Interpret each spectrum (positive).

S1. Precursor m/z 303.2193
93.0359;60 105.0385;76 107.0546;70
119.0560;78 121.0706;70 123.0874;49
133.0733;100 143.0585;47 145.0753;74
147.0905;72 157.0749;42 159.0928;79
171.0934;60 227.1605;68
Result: Unknown. Retention 190 s.

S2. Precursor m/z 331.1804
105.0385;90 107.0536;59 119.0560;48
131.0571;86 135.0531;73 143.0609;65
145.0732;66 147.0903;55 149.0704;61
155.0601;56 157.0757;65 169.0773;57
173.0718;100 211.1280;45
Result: Fragments with one fitting formula: 157.0757 C10H9N2+, 143.0609 C9H7N2+. Retention 177 s.

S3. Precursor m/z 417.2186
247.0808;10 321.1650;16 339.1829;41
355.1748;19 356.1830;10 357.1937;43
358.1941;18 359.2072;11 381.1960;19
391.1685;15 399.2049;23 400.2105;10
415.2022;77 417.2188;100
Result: Neutral losses: 2 H2O to 381.1960. Formula candidates: C23H30FN2O4+ (score 0.83, explains 57%). Top candidate: [M+H]+ of C23H29FN2O4. If C23H30FN2O4+: fragment formulas: 381.1960 C23H26FN2O2+, 321.1650 C22H22FO+. Retention 185 s.

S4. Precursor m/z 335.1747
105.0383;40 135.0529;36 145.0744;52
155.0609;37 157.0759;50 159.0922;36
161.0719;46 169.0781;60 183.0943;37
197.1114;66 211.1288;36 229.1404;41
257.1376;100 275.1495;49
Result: Fragments with one fitting formula: 157.0759 C10H9N2+, 155.0609 C10H7N2+. Retention 198 s.

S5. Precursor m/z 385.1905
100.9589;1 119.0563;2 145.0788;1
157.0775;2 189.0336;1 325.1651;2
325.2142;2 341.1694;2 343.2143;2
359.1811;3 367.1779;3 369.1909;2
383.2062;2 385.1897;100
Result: Unknown. Retention 193 s.

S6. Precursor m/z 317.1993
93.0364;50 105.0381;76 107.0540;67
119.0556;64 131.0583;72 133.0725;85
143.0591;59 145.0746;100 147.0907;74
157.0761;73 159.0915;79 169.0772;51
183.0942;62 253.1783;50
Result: Fragments with one fitting formula: 157.0761 C10H9N2+. Retention 184 s.

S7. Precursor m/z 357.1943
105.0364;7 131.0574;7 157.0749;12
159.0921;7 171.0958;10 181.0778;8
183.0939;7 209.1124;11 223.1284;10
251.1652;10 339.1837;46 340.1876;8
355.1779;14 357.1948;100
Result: Neutral losses: H2O to 339.1837. Formula candidates: C17H30N2O4P+ (score 0.69, explains 49%). Top candidate: [M+H]+ of C17H29N2O4P. Retention 190 s.

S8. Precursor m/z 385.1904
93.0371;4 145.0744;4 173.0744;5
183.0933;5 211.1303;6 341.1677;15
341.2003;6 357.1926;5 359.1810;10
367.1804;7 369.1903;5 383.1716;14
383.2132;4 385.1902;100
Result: Neutral losses: CO2 to 341.2003. Retention 209 s.

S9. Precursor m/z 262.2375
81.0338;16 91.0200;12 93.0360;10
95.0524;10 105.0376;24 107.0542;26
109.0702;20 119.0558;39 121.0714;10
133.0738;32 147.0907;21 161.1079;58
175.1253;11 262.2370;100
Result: Unassigned. Retention 206 s.

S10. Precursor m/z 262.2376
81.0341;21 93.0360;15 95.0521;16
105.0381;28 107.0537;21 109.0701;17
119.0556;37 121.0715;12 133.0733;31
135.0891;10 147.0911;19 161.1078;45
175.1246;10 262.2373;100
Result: No confident match or formula. Retention 204 s.

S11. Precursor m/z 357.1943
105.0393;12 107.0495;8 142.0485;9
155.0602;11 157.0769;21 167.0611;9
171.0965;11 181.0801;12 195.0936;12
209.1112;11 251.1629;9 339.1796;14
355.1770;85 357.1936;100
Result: Fragments with one fitting formula: 107.0495 C7H7O+. Formula candidates: C17H30N2O4P+ (score 0.11, explains 39%). Retention 195 s.

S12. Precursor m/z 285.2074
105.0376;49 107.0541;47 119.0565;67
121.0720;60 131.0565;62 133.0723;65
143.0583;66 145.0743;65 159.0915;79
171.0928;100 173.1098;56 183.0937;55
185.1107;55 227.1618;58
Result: Not annotated. Retention 198 s.

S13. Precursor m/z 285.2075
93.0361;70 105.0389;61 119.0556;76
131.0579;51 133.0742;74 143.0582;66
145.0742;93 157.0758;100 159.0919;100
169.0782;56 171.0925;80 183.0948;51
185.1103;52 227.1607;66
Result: Fragments with one fitting formula: 157.0758 C10H9N2+. Retention 200 s.

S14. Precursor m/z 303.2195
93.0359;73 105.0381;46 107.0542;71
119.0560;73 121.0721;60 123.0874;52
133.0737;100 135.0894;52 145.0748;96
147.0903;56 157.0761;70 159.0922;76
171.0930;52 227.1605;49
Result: Fragments with one fitting formula: 157.0761 C10H9N2+. Retention 188 s.

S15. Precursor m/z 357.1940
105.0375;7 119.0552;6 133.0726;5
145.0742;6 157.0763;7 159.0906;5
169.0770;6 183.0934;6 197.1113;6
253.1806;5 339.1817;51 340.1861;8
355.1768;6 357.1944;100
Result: Neutral losses: H2O to 339.1817. Fragments with one fitting formula: 157.0763 C10H9N2+. Retention 183 s.

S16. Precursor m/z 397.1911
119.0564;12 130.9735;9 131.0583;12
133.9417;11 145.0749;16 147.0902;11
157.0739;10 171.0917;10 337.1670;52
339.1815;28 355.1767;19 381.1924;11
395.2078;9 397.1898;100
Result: Fragments with one fitting formula: 171.0917 C11H11N2+. Retention 208 s.

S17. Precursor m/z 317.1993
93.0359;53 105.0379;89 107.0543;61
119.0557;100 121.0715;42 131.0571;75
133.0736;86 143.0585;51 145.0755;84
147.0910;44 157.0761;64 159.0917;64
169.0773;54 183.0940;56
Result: Fragments with one fitting formula: 157.0761 C10H9N2+, 145.0755 C9H9N2+. Retention 180 s.

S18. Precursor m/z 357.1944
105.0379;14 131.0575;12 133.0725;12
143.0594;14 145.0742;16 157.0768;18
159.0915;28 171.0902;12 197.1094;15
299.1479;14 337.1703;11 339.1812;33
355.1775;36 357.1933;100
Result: Not annotated. Retention 187 s.

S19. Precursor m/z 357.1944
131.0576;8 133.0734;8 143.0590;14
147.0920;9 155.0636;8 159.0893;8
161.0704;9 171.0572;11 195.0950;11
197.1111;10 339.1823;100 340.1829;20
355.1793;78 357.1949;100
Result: Neutral losses: H2O to 339.1823. Formula candidates: C17H30N2O4P+ (score 0.72, explains 51%). Top candidate: [M+H]+ of C17H29N2O4P. If C17H30N2O4P+: main product ions: 339.1823 C17H28N2O3P+, 161.0704 C9H9N2O+. Retention 179 s.

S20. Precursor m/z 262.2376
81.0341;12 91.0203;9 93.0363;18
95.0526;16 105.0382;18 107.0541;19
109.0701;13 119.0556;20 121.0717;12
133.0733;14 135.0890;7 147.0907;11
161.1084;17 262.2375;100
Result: Unknown. Retention 201 s.

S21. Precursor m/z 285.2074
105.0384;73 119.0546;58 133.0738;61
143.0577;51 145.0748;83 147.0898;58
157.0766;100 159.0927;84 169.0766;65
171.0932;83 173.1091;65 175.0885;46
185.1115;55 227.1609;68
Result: Fragments with one fitting formula: 169.0766 C11H9N2+, 157.0766 C10H9N2+. Retention 202 s.

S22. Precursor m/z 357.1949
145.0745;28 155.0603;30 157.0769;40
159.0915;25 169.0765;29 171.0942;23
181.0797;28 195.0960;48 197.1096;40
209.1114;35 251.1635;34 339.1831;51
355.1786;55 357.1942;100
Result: Neutral losses: H2O to 339.1831. Fragments with one fitting formula: 169.0765 C11H9N2+. Retention 207 s.

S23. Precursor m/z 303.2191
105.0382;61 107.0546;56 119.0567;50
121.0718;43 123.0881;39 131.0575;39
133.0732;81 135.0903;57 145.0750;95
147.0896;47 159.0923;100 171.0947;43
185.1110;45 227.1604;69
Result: Not annotated. Retention 193 s.

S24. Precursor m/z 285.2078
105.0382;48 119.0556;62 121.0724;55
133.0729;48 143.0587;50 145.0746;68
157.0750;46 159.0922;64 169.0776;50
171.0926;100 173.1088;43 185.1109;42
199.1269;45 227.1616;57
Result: Unassigned. Retention 196 s.

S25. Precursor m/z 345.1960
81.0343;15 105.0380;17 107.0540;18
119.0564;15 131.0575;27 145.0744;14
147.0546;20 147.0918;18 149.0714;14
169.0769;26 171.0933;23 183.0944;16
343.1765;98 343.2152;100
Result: Unknown. Retention 208 s.

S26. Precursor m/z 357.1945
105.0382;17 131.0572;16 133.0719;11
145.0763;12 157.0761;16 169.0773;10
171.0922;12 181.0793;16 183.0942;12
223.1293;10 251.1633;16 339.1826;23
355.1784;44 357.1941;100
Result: Neutral losses: H2O to 339.1826. Fragments with one fitting formula: 171.0922 C11H11N2+, 157.0761 C10H9N2+, 145.0763 C9H9N2+. Retention 191 s.

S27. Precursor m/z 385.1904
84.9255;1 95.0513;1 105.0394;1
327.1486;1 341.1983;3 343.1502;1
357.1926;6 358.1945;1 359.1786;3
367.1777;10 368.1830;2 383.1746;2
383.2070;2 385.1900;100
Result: Formula candidates: C19H30ClN2O4+ (score 0.08, explains 40%). Retention 207 s.

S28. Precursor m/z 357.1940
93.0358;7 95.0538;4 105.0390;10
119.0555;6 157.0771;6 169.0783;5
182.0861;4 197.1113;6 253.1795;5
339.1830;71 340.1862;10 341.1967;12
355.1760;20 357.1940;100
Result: Neutral losses: H2O to 339.1830. Formula candidates: C17H30N2O4P+ (score 0.67, explains 35%). Top candidate: [M+H]+ of C17H29N2O4P. Retention 181 s.

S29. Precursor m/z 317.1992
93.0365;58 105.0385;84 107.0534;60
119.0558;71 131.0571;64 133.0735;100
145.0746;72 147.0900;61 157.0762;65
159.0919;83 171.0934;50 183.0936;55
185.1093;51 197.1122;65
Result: Fragments with one fitting formula: 157.0762 C10H9N2+. Retention 178 s.

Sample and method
Source: Sarcophyton glaucum
Instrument: maXis
Preparation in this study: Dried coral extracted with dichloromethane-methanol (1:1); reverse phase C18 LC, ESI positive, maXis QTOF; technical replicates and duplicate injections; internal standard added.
Latitude and longitude as deposited: 7.18 N, 134.36 E
Method: C18 reverse phase, ESI positive, maXis
Extract: dichloromethane-methanol (1:1)
Setting: Wonder Channel
Strain: S. glaucum clade F
Material: soft coral crude extract
Project: Sarcophyton coral samples from Palau
Keywords: Sarcophyton, cembrane, cembranoid, terpene, diterpene, Palau
Repository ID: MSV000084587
